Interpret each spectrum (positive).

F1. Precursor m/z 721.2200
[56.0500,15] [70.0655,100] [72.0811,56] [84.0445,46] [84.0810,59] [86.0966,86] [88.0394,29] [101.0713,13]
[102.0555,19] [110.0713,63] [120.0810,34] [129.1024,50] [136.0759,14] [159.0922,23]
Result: Formula candidates: C31H37N4O16+ 0.21. By mass alone: 159.0922 C10H11N2+, 136.0759 C8H10NO+, 129.1024 C6H13N2O+, 120.0810 C8H10N+, 110.0713 C5H8N3+, 102.0555 C4H8NO2+, 101.0713 C4H9N2O+, 88.0394 C3H6NO2+, 86.0966 C5H12N+, 84.0810 C5H10N+, 84.0445 C4H6NO+, 72.0811 C4H10N+, 70.0655 C4H8N+, 56.0500 C3H6N+. Observed at 4.2 min.

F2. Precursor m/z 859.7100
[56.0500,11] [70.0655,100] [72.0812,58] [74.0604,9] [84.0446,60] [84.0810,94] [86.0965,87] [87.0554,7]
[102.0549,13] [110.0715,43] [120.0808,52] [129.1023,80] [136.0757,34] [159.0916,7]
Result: By mass alone: 159.0916 C10H11N2+, 136.0757 C8H10NO+, 129.1023 C6H13N2O+, 120.0808 C8H10N+, 110.0715 C5H8N3+, 102.0549 C4H8NO2+, 87.0554 C3H7N2O+, 86.0965 C5H12N+, 84.0810 C5H10N+, 84.0446 C4H6NO+, 74.0604 C3H8NO+, 72.0812 C4H10N+, 70.0655 C4H8N+, 56.0500 C3H6N+. Observed at 4.3 min.

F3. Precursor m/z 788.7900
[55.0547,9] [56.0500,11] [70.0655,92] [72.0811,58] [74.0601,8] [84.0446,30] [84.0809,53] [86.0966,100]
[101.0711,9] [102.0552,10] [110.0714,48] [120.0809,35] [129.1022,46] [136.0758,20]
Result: By mass alone: 136.0758 C8H10NO+, 129.1022 C6H13N2O+, 120.0809 C8H10N+, 110.0714 C5H8N3+, 102.0552 C4H8NO2+, 101.0711 C4H9N2O+, 86.0966 C5H12N+, 84.0809 C5H10N+, 84.0446 C4H6NO+, 74.0601 C3H8NO+, 72.0811 C4H10N+, 70.0655 C4H8N+, 56.0500 C3H6N+, 55.0547 C4H7+. Observed at 4.5 min.

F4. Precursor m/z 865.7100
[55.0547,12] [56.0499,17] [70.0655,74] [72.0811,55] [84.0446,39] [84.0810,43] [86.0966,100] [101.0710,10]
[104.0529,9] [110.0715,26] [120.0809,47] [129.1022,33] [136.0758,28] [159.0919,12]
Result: By mass alone: 159.0919 C10H11N2+, 136.0758 C8H10NO+, 129.1022 C6H13N2O+, 120.0809 C8H10N+, 110.0715 C5H8N3+, 101.0710 C4H9N2O+, 86.0966 C5H12N+, 84.0810 C5H10N+, 84.0446 C4H6NO+, 72.0811 C4H10N+, 70.0655 C4H8N+, 56.0499 C3H6N+, 55.0547 C4H7+. Observed at 5.2 min.

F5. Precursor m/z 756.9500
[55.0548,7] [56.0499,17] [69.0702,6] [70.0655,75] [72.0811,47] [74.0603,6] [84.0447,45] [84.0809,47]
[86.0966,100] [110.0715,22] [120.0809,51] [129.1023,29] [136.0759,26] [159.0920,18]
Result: By mass alone: 159.0920 C10H11N2+, 136.0759 C8H10NO+, 129.1023 C6H13N2O+, 120.0809 C8H10N+, 110.0715 C5H8N3+, 86.0966 C5H12N+, 84.0809 C5H10N+, 84.0447 C4H6NO+, 74.0603 C3H8NO+, 72.0811 C4H10N+, 70.0655 C4H8N+, 69.0702 C5H9+, 56.0499 C3H6N+, 55.0548 C4H7+. Observed at 5.3 min.

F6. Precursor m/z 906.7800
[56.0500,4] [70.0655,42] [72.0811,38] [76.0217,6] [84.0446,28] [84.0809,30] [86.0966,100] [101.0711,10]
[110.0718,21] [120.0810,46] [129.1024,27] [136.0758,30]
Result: By mass alone: 136.0758 C8H10NO+, 129.1024 C6H13N2O+, 120.0810 C8H10N+, 110.0718 C5H8N3+, 101.0711 C4H9N2O+, 86.0966 C5H12N+, 84.0809 C5H10N+, 84.0446 C4H6NO+, 72.0811 C4H10N+, 70.0655 C4H8N+. Observed at 5.8 min.

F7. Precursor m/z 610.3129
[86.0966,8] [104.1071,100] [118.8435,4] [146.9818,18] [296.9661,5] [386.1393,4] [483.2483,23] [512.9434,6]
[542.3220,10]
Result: By mass alone: 104.1071 C5H14NO+, 86.0966 C5H12N+. Observed at 6.0 min.

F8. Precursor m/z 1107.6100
[70.0655,81](C4H8N+) [72.0812,37](C4H10N+) [84.0446,35](C4H6NO+) [84.0811,50](C5H10N+) [86.0966,100](C5H12N+) [102.0551,8](C4H8NO2+) [104.1071,28](C5H14NO+) [110.0714,29](C5H8N3+)
[120.0810,53](C8H10N+) [129.1024,52](C6H13N2O+) [136.0759,50](C8H10NO+) [157.1336,9](C8H17N2O+) [183.1501,7](C10H19N2O+) [244.0917,8]
Result: Tentatively CC(C)CC(NC(=O)C(N)CCC(N)=O)C(=O)NC(CCCCN)C(=O)NC(C)C(=O)NC(CCC(=O)O)C(=O)NC(C(=O)NC(CCC(=O)O)C(=O)NC(CCCCN)C(=O)NC(Cc1ccc(O)cc1)C(=O)O)C(C)C or a related isomer (C50H82N12O16, [M+H]+). Observed at 6.0 min.

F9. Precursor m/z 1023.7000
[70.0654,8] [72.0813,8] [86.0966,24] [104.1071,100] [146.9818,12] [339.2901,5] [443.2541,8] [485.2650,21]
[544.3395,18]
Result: By mass alone: 104.1071 C5H14NO+, 86.0966 C5H12N+, 72.0813 C4H10N+, 70.0654 C4H8N+. Observed at 6.4 min.

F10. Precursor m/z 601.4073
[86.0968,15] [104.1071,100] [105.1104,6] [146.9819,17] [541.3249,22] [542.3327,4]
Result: By mass alone: 104.1071 C5H14NO+, 86.0968 C5H12N+. Observed at 7.6 min.

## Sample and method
Organism: Mus musculus
MS platform: Q Exactive
Preparation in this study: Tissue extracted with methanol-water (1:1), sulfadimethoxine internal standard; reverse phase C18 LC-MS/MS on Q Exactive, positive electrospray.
Extract: methanol-water (1:1)
Material: colon
Method: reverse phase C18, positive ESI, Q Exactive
Study: ABX 3D Mouse Plates 1-16
Tags: 3DMouse
MassIVE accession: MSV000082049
